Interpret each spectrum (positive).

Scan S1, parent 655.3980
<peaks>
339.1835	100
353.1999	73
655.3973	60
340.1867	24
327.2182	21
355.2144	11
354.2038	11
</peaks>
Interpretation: Likely formula C40H56O6 ([M+Na]+, ion C40H56NaO6+). Retention 370 s.

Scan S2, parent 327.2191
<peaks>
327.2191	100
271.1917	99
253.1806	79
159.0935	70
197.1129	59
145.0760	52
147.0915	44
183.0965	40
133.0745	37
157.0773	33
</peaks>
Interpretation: Low-mass fragments fit 147.0915 C9H11N2+, 145.0760 C9H9N2+. Retention 371 s.

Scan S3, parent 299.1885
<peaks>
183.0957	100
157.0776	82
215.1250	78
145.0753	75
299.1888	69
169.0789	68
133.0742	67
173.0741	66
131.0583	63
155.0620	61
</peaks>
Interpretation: Unknown. Retention 374 s.

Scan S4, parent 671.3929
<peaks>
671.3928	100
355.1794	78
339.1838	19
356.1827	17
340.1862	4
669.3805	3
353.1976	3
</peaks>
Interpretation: Best ion formula, uncertain: C40H56NaO7+. Another ion of the same compound would help confirm this. Retention 377 s.

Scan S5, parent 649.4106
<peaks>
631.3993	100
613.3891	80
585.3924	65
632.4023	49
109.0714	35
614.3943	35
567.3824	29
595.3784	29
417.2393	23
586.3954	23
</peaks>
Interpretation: Best ion formula, uncertain: C40H57O7+. Retention 379 s.

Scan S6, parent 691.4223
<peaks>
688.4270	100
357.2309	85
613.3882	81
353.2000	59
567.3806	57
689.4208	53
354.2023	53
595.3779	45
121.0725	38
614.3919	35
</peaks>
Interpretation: Not annotated. Retention 379 s.

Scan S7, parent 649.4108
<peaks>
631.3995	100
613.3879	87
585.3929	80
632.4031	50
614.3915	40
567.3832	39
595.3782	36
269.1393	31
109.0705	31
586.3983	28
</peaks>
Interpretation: Best ion formula, uncertain: C40H57O7+. Retention 382 s.

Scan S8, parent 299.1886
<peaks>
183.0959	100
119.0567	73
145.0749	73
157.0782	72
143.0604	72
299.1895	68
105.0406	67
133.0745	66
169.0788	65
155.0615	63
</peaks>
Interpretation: Low-mass fragments fit 143.0604 C9H7N2+. Retention 382 s.

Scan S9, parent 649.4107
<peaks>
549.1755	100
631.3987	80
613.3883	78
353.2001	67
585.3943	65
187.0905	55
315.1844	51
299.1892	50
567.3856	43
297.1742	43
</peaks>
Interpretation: Best ion formula, uncertain: C40H57O7+. A better scan would help confirm this. Some main peaks are unassigned, so the spectrum may be mixed. Retention 385 s.

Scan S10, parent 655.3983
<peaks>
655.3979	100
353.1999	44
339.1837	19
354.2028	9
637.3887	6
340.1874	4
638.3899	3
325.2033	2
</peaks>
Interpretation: Likely formula C40H56O6 ([M+Na]+, ion C40H56NaO6+). Retention 387 s.

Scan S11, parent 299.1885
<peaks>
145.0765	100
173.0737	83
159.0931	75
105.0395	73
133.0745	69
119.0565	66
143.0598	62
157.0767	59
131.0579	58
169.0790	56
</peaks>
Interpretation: Low-mass fragments fit 145.0765 C9H9N2+. Retention 387 s.

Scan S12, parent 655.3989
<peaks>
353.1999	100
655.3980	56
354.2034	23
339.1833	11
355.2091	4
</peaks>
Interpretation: Likely formula C40H56O6 ([M+Na]+, ion C40H56NaO6+). Some main peaks are unassigned, so the spectrum may be mixed. Retention 387 s.

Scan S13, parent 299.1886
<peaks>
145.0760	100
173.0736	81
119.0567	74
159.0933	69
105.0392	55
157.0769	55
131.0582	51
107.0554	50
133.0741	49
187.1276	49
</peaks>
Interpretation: No confident match or formula. Retention 388 s.

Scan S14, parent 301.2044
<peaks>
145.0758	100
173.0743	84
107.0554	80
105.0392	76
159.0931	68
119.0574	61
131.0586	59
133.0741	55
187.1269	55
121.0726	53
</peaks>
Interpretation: Unassigned. Retention 389 s.

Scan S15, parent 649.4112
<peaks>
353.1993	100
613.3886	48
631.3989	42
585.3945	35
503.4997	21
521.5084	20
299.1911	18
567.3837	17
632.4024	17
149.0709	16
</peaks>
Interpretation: Best ion formula, uncertain: C40H57O7+. Retention 390 s.

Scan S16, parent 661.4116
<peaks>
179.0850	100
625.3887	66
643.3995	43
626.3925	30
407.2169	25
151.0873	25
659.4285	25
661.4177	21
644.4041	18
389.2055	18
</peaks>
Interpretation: Mass differences fit H2O to 643.3995, 2 H2O to 625.3887. Retention 390 s.

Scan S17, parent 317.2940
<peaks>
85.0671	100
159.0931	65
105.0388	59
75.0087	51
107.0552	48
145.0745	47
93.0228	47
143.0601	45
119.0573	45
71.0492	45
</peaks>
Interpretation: Low-mass fragments fit 71.0492 C4H7O+. Retention 391 s.

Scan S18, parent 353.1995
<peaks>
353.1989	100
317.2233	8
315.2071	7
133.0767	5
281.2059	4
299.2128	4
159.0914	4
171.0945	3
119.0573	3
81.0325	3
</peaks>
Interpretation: Mass differences fit HCl to 317.2233. Low-mass fragments fit 159.0914 C10H11N2+. Retention 392 s.

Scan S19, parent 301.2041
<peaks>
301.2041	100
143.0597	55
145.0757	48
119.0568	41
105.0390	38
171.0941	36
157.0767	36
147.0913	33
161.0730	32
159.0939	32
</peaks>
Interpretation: Unassigned. Retention 396 s.

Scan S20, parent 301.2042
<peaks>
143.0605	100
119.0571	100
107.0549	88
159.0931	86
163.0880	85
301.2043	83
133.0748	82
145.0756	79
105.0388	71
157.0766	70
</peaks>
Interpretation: Low-mass fragments fit 143.0605 C9H7N2+. Retention 397 s.

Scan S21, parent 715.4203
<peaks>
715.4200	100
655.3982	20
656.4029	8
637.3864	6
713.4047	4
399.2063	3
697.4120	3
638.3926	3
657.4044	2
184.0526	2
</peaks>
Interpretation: Best ion formula, uncertain: C42H60NaO8+. Another ion of the same compound would help confirm this. Estimated probability 0.64. Retention 399 s.
Fragment ions: m/z 637.3864 C40H54NaO5+ | m/z 715.4200 C42H60NaO8+ precursor

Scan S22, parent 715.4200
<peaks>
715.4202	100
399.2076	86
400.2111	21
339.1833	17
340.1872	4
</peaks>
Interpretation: Best ion formula, uncertain: C42H60NaO8+. Another ion of the same compound would help confirm this. Retention 404 s.

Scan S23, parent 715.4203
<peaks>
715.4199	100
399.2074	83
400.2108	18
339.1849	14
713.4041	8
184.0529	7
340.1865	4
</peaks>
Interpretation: Best ion formula, uncertain: C42H60NaO8+. Another ion of the same compound would help confirm this. Retention 406 s.

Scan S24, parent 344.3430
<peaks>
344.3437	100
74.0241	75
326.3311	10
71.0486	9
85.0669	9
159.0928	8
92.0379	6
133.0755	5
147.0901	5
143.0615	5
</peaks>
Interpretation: Mass differences fit H2O to 326.3311. Low-mass fragments fit 133.0755 C8H9N2+, 74.0241 C2H4NO2+. Retention 406 s.

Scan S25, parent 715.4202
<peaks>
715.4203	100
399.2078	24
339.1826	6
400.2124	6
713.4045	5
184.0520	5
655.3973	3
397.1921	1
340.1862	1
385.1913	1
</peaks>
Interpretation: Best ion formula, uncertain: C42H60NaO8+. Another ion of the same compound would help confirm this. Retention 409 s.

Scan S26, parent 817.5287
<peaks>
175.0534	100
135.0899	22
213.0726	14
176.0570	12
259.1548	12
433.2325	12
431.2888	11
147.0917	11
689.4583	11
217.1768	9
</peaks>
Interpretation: Low-mass fragments fit 147.0917 C9H11N2+. Retention 411 s.

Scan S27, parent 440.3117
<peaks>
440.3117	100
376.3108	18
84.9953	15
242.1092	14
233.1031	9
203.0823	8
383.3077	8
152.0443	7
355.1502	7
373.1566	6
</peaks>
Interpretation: Unassigned. Retention 414 s.

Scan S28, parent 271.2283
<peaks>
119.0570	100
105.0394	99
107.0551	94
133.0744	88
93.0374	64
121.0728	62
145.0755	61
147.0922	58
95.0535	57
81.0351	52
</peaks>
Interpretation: Unknown. Retention 414 s.

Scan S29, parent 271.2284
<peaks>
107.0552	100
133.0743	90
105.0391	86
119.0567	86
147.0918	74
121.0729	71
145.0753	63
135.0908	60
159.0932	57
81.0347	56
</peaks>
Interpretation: No confident match or formula. Retention 421 s.

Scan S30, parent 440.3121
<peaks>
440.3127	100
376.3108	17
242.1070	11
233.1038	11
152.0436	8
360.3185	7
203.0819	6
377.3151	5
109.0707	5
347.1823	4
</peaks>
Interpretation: Unassigned. Retention 422 s.

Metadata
Sample origin: Sarcophyton glaucum
Mass spectrometer: maXis
Sample: extract: dichloromethane-methanol (1:1); strain: S. glaucum clade F; latitude and longitude as deposited: 7.27 N, 134.53 E; setting: Short Drop-Off; material: soft coral crude extract; method: C18 reverse phase, ESI positive, maXis
Study: Sarcophyton coral samples from Palau
Tags: Sarcophyton, cembrane, cembranoid, terpene, diterpene, Palau
MassIVE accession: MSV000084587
